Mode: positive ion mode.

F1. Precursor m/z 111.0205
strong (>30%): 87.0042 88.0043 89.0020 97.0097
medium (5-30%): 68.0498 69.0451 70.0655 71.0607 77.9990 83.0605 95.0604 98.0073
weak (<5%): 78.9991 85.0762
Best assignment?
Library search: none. No confident formula. Eluted at 412 s.

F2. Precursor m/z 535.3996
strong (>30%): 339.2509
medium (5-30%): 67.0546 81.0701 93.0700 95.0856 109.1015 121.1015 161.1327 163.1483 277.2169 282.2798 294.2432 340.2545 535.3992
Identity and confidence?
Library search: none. No confident formula. Small ions: 163.1483 C12H19+, 161.1327 C12H17+, 121.1015 C9H13+, 109.1015 C8H13+, 95.0856 C7H11+, 93.0700 C7H9+, 81.0701 C6H9+, 67.0546 C5H7+. Eluted at 396 s.

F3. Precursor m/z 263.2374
strong (>30%): 67.0546 [C5H7+] 81.0701 [C6H9+] 95.0856 [C7H11+] 109.1014 [C8H13+] 123.1171 [C9H15+] 245.2267 [C18H29+ (loss of H2O)] 263.2372 [C18H31O+ precursor]
medium (5-30%): 93.0700 [C7H9+] 107.0858 [C8H11+] 121.1015 [C9H13+] 133.1016 [C10H13+] 135.1171 [C10H15+] 147.1173 [C11H15+] 175.1485 [C13H19+ (loss of C5H12O)]
Annotation?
Ion formula C18H31O+; adduct and structure open. Class: Fatty Acyls. Estimated probability 1.00. Eluted at 396 s.

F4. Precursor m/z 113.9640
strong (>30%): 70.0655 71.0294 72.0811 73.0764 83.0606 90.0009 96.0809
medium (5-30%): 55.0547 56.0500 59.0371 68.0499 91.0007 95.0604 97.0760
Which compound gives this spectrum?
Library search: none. No confident formula. Eluted at 400 s.

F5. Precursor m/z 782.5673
strong (>30%): 86.0966 [C5H12N+] 146.9821 [C2H5NaO4P+] 184.0738
medium (5-30%): 71.0859 [C5H11+] 81.0701 [C6H9+] 95.0857 [C7H11+] 109.1014 [C8H13+]
weak (<5%): 57.0704 [C4H9+] 67.0546 [C5H7+] 69.0703 [C5H9+] 83.0856 [C6H11+] 91.8891 185.0771 599.4977
What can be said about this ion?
C42H82NNaO8P+; most likely C42H82NO8P as [M+Na]+. No structure assigned. Estimated probability 0.74. Eluted at 413 s.

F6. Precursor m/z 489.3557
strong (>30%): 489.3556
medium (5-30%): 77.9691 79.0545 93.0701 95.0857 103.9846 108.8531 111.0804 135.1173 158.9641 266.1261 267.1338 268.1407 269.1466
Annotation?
Ion formula C28H50NaO5+; adduct and structure open. This ion alone may not settle the call. Eluted at 396 s.

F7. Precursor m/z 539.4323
strong (>30%): 55.0548 [C4H7+] 57.0704 [C4H9+] 67.0546 [C5H7+] 69.0703 [C5H9+] 81.0701 [C6H9+] 83.0857 [C6H11+] 95.0856 [C7H11+] 97.1013 [C7H13+] 101.0599 [C5H9O2+] 109.1014 [C8H13+] 111.0443 [C6H7O2+] 121.1015 [C9H13+] 129.0549 [C6H9O3+] 133.1015 [C10H13+]
Best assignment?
Tentative composition C32H59O6+. This ion alone may not settle the call. Estimated probability 0.65. Eluted at 413 s.

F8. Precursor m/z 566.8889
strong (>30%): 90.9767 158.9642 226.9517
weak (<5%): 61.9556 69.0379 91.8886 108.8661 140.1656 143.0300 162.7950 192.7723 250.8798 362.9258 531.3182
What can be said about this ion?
Likely inorganic or metal-containing ion. Estimated probability 0.80. Eluted at 404 s.

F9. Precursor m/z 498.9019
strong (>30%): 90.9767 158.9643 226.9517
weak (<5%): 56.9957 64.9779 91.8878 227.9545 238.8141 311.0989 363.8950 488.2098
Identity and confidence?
Probably not a sample metabolite as such: salt cluster ion, C7H3O10F6Na6+. Estimated probability 0.96. Eluted at 399 s.

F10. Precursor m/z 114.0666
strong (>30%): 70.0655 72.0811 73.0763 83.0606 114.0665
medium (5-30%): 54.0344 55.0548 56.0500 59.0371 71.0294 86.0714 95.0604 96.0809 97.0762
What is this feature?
Tentative composition C4H8N3O+. The call may need more than this one scan. Eluted at 408 s.

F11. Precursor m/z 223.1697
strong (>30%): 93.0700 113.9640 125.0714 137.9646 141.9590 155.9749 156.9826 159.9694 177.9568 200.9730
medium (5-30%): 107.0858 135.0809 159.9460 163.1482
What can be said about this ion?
Tentative composition C14H23O2+. Some main peaks are unassigned, so the spectrum may be mixed. Eluted at 405 s.

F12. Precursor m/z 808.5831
strong (>30%): 86.0966 [C5H12N+] 146.9822 [C2H5NaO4P+] 184.0739
medium (5-30%): 57.0705 [C4H9+] 81.0701 [C6H9+] 95.0856 [C7H11+] 109.1012 [C8H13+]
weak (<5%): 55.0548 67.0547 [C5H7+] 69.0704 71.0861 83.0859 125.0004 625.5160
Best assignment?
Tentative composition C44H84NNaO8P+. Estimated probability 0.52. Eluted at 396 s.

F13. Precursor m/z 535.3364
strong (>30%): 535.3361 [C27H48N2NaO7+ precursor]
medium (5-30%): 62.9822 67.0546 [C5H7+] 69.0702 [C5H9+] 81.0700 [C6H9+] 91.8883 95.0857 [C7H11+] 97.1012 [C7H13+] 119.0859 [C9H11+] 121.1013 [C9H13+] 125.0965 [C8H13O+] 147.1169 [C11H15+] 255.1568 [C12H24NaO4+] 282.2790 [C18H36NO+]
Annotation?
Tentative composition C27H48N2NaO7+. This ion alone may not settle the call. Estimated probability 0.65. Eluted at 414 s.

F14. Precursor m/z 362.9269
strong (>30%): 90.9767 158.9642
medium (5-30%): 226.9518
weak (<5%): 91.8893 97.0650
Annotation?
Probably not a sample metabolite as such: salt cluster ion, C5H5O10Na6+. Estimated probability 0.94. Eluted at 413 s.

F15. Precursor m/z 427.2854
strong (>30%): 109.1014 [C8H13+] 157.1014 [C12H13+] 253.1952 [C19H25+]
medium (5-30%): 57.0704 [C4H9+] 69.0702 [C5H9+] 81.0701 [C6H9+] 83.0857 [C6H11+] 95.0855 [C7H11+] 99.0442 [C5H7O2+] 133.1015 [C10H13+] 147.1172 [C11H15+] 159.1172 [C12H15+] 165.0911 [C10H13O2+] 254.1983
What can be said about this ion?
C27H39O4+; most likely C27H38O4 as [M+H]+. No structure assigned. Class: Steroids and steroid derivatives. Estimated probability 0.77. Eluted at 414 s.

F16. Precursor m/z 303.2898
strong (>30%): 57.0704 [C4H9+] 71.0859 [C5H11+] 85.1013 [C6H13+] 90.9767
medium (5-30%): 59.0496 [C3H7O+]
weak (<5%): 58.0737 69.0703 72.0891 86.1047 97.0649 [C6H9O+] 109.0649 113.0601 222.7835 230.7575
What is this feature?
Tentatively 1-(1-dodecoxypropan-2-yloxy)propan-2-ol, CCCCCCCCCCCCOCC(C)OCC(C)O or a related isomer (C18H38O3, [M+H]+). Class: Organooxygen compounds. Estimated probability 0.54. Eluted at 404 s.
Ranked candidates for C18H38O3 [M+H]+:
1-(1-dodecoxypropan-2-yloxy)propan-2-ol, CCCCCCCCCCCCOCC(C)OCC(C)O (0.54)
2-(2-dodecoxypropoxy)propan-1-ol, CCCCCCCCCCCCOC(C)COC(C)CO (0.08)
2-(2-tetradecoxyethoxy)ethanol, CCCCCCCCCCCCCCOCCOCCO (0.03)
not listed (0.35)

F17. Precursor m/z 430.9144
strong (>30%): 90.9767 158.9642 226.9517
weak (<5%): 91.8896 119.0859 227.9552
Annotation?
Probably not a sample metabolite as such: salt cluster ion, C6H6O12Na7+. Estimated probability 0.84. Eluted at 406 s.

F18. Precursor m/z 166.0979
strong (>30%): 124.0873 [C6H10N3+ (loss of C2H2O)] 166.0978 [C8H12N3O+ precursor]
medium (5-30%): 59.0609 [C2H7N2+] 83.0606 [C4H7N2+ (loss of C4H5NO)] 84.9599 107.0606 [C6H7N2+ (loss of C2H5NO)] 107.0857 120.0811 125.0714 [C6H9N2O+ (loss of C2H3N)] 125.0825 125.0903 125.1076 148.0874 [C8H10N3+ (loss of H2O)]
weak (<5%): 115.9643
Which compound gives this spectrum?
C8H12N3O+; most likely C8H11N3O as [M+H]+. No structure assigned. Estimated probability 0.86. Eluted at 399 s.
Ranked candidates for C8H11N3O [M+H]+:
N-(2,5-dimethylpyrimidin-4-yl)acetamide, CC(=O)Nc1nc(C)ncc1C (in silico) (0.09)
CC(=O)Nc1cnc(C)nc1C (in silico) (0.04)
CC(=O)Nc1nc(C)cnc1C (in silico) (0.04)
not listed (0.83)

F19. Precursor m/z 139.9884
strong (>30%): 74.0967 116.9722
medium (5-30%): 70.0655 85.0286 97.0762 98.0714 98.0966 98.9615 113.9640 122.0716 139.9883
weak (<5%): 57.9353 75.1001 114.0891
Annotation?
Likely inorganic or metal-containing ion. A better scan would help confirm this. Estimated probability 0.78. Eluted at 396 s.

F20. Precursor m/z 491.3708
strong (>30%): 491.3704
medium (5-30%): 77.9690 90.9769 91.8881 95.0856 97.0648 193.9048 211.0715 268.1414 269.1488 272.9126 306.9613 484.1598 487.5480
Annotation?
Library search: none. No confident formula. Small ions: 97.0648 C6H9O+, 95.0856 C7H11+. Eluted at 410 s.

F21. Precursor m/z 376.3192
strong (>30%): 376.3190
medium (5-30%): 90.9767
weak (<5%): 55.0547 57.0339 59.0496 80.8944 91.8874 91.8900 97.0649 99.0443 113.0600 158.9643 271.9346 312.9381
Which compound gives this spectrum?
Ion formula C22H43NNaO2+; adduct and structure open. This ion alone may not settle the call. Eluted at 401 s.

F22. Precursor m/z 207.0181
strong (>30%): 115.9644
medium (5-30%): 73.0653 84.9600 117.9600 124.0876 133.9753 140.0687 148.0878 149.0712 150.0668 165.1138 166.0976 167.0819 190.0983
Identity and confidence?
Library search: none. No confident formula. Eluted at 397 s.

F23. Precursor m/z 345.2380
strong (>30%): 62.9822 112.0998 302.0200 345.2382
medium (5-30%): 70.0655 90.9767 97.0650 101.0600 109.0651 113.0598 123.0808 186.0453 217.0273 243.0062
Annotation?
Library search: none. No confident formula. Small ions: 123.0808 C8H11O+, 113.0598 C6H9O2+, 109.0651 C7H9O+, 101.0600 C5H9O2+, 97.0650 C6H9O+, 70.0655 C4H8N+. Eluted at 397 s.

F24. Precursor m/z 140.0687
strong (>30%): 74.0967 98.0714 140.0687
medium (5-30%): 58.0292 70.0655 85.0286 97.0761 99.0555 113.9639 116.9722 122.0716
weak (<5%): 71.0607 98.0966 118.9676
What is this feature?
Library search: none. No confident formula. Small ions: 99.0555 C4H7N2O+, 98.0714 C4H8N3+, 71.0607 C3H7N2+, 70.0655 C4H8N+, 58.0292 C2H4NO+. Eluted at 411 s.

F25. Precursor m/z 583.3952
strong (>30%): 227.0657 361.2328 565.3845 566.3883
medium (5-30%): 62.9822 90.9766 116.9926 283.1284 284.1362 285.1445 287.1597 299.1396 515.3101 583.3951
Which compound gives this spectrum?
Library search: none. No confident formula. Neutral losses: H2O to 565.3845. Eluted at 412 s.

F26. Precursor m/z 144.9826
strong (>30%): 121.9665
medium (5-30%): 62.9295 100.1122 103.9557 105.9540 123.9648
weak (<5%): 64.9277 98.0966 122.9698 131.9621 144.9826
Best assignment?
Likely inorganic or metal-containing ion. Estimated probability 0.80. Eluted at 401 s.

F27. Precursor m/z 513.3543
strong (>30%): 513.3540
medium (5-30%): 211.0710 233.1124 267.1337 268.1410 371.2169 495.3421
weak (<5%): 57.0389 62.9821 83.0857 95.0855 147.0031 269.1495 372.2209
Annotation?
Tentative composition C27H49N2O7+. A better scan would help confirm this. Eluted at 413 s.

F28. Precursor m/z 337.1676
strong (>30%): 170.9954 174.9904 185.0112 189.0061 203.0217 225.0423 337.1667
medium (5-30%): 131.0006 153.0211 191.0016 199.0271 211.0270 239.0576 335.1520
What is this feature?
Likely metal adduct ion. Estimated probability 0.88. Eluted at 395 s.

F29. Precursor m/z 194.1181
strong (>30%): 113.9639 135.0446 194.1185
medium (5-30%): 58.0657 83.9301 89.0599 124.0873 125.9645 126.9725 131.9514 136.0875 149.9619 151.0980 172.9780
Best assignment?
Tentative composition C11H16NO2+. A better scan would help confirm this. Eluted at 403 s.

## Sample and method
Sample origin: Homo sapiens
MS platform: Q Exactive
Study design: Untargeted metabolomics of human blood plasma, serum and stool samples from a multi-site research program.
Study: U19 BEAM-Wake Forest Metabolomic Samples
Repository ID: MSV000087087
